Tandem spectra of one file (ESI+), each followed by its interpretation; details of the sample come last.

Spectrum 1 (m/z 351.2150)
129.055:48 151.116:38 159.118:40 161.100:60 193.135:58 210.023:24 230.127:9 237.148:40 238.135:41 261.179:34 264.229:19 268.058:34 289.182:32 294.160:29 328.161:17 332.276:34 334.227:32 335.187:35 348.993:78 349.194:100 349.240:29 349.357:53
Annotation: Best ion formula, uncertain: C20H31O5+. A better scan would help confirm this. Retention 4.9 min.

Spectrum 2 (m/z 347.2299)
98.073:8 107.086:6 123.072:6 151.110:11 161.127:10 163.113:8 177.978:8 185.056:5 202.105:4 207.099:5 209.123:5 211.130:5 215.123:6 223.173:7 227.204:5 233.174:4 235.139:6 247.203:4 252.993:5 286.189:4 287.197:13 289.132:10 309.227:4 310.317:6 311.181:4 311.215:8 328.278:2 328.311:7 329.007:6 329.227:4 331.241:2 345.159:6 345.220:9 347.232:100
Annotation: Best ion formula, uncertain: C20H31N2O3+. A better scan would help confirm this. Retention 5.0 min.

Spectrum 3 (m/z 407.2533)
105.071:1[C8H9+] 107.086:1[C8H11+] 109.103:2 111.048:1 111.080:2[C7H11O+] 121.040:7[C6H5N2O+] 156.081:2[C11H10N+] 161.096:1[C11H13O+] 165.126:2 180.028:1[C8H6NO4+] 203.076:1 203.160:2 204.101:1[C12H14NO2+] 223.095:1[C12H15O4+] 223.129:1[C8H19N2O5+] 225.047:1 234.190:2 240.215:2 251.162:1[C15H23O3+] 253.090:1 267.052:1 271.206:1[C19H27O+] 282.186:1[C19H24NO+] 286.144:2 311.187:2[C17H27O5+ loss of C5H8N2] 347.277:1 364.221:2 371.227:1 372.191:2 389.242:21[C22H33N2O4+ loss of H2O] 390.244:3 390.302:1 391.259:1 391.342:1 405.118:1 407.253:100[C22H35N2O5+ (precursor)]
Annotation: Best ion formula, uncertain: C22H35N2O5+. (p = 0.58). Retention 4.9 min.

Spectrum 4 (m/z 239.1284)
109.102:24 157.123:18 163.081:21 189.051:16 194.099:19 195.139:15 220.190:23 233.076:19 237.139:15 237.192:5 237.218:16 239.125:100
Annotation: Best ion formula, uncertain: C13H19O4+. A better scan would help confirm this. Retention 4.9 min.

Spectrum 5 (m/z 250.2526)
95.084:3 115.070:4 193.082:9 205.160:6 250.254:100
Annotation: Composition C17H32N+; not identified further. A better scan would help confirm this. Retention 4.9 min.

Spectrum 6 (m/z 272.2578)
135.121:1 171.117:1 223.168:1 224.239:5 227.127:5 228.127:2 229.132:1 229.219:1 230.222:1 235.172:3 236.237:2 237.237:1 253.254:1 254.248:100[C16H32NO+ loss of H2O] 255.159:6 255.251:12 256.250:1 263.082:1 272.259:15[C16H34NO2+ (precursor)]
Annotation: Likely formula C16H33NO2 ([M+H]+, ion C16H34NO2+). A better scan would help confirm this. (p = 0.72). Retention 4.9 min.

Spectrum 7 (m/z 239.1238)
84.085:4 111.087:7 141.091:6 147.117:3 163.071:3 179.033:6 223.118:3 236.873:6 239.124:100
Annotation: Best ion formula, uncertain: C11H20NaO4+. A better scan would help confirm this. Retention 4.8 min.

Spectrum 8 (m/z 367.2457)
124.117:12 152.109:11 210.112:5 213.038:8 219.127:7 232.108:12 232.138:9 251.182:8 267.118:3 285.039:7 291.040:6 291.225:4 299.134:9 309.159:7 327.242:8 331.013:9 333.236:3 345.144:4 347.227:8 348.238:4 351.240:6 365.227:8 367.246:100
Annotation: Best ion formula, uncertain: C21H35O5+. A better scan would help confirm this. Retention 4.8 min.

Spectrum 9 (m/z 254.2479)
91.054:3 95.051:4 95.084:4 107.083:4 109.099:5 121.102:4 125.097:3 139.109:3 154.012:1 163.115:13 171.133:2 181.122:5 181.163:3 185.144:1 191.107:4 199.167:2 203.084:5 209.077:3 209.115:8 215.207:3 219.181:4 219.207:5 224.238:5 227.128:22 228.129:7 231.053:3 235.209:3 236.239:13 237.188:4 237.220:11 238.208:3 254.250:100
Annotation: Composition C16H32NO+; not identified further. Retention 4.9 min.

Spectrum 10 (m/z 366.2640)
95.087:3 123.114:2 137.135:4 156.064:3 156.076:3 158.077:3 161.086:3 166.129:4 168.106:4 170.081:10[C8H12NO3+] 175.092:2 177.058:3 182.027:2 210.111:6[C11H16NO3+] 211.103:3 212.127:12[C11H18NO3+] 224.124:4 227.053:3 229.192:3 238.147:2 245.200:3 251.124:3 251.211:3 254.174:3 281.186:2 288.216:2 292.202:4 303.247:3 304.254:3 321.268:2 325.177:4 331.152:2 348.254:88[C21H34NO3+ loss of H2O] 349.213:3 349.259:16 366.262:100[C21H36NO4+ (precursor)]
Annotation: Best ion formula, uncertain: C21H36NO4+. (p = 0.61). Retention 5.0 min.

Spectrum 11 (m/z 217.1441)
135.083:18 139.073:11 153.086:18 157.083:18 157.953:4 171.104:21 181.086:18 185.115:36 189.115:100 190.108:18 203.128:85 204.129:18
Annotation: Composition C11H21O4+; not identified further. A better scan would help confirm this. Some main peaks are unassigned, so the spectrum may be mixed. Retention 4.8 min.

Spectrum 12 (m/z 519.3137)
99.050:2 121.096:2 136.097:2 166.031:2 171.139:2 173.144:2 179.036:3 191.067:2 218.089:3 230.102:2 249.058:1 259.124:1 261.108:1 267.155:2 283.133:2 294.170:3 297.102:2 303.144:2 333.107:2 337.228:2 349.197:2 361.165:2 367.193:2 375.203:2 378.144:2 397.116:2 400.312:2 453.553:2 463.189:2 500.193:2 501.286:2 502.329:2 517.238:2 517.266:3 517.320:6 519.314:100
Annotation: Best ion formula, uncertain: C24H48NaO10+. Another ion of the same compound would help confirm this. Retention 5.0 min.

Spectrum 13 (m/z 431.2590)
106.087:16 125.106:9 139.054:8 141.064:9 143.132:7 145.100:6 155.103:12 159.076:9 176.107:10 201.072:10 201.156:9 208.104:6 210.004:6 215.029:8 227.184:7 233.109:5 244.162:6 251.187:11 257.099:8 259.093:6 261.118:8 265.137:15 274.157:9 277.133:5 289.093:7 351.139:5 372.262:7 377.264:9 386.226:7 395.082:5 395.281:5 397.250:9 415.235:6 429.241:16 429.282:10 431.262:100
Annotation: Composition C20H40NaO8+; not identified further. Another ion of the same compound would help confirm this. Retention 4.9 min.

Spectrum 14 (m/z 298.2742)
95.086:9[C7H11+] 97.066:6[C6H9O+] 105.072:5 137.129:5 159.117:4 162.134:5 196.202:4 197.128:5 197.192:3 202.172:4 237.089:4 239.211:9 241.225:4 250.258:3 251.102:5 251.234:4 253.154:3 257.244:10 258.247:6 260.240:7 262.170:4 262.247:10 264.233:5[C17H30NO+ loss of CH6O] 268.252:4 269.277:5 278.241:10 279.232:7 280.193:5 280.262:100[C18H34NO+ loss of H2O] 281.165:3 281.272:24 282.269:3 282.988:3 283.167:5 294.731:5 298.275:41[C18H36NO2+ (precursor)]
Annotation: Likely formula C18H35NO2 ([M+H]+, ion C18H36NO2+). (p = 0.90). Retention 4.9 min.

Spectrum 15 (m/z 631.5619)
118.084:4 133.087:3 174.095:3 209.078:2 227.165:4 239.128:3 241.269:3 248.237:3 249.159:3 250.260:5 251.257:6 262.257:4 265.129:2 267.191:3 279.159:4 280.263:33[C18H34NO+] 281.266:6 298.273:5[C18H36NO2+] 299.272:4 316.285:100[C18H38NO3+] 316.329:2 317.286:24 318.293:3 330.174:4 334.302:3 335.162:3 337.106:3 338.272:13 339.292:3 345.200:3 371.224:4 415.242:3 593.072:3 596.466:4 628.318:4 629.301:4
Annotation: Best ion formula, uncertain: C36H75N2O6+. (p = 0.61). Retention 4.9 min.

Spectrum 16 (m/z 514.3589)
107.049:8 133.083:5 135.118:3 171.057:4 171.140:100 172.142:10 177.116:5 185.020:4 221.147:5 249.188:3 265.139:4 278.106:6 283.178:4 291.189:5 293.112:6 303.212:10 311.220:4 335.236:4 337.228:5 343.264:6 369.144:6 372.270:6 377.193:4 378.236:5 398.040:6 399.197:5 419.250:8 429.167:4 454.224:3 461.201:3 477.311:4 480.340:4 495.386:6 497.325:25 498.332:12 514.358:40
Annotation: Composition C24H52NO10+; not identified further. A better scan would help confirm this. Some main peaks are unassigned, so the spectrum may be mixed. Retention 5.0 min.

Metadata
Organism or sample type: Homo sapiens
MS platform: maXis
Preparation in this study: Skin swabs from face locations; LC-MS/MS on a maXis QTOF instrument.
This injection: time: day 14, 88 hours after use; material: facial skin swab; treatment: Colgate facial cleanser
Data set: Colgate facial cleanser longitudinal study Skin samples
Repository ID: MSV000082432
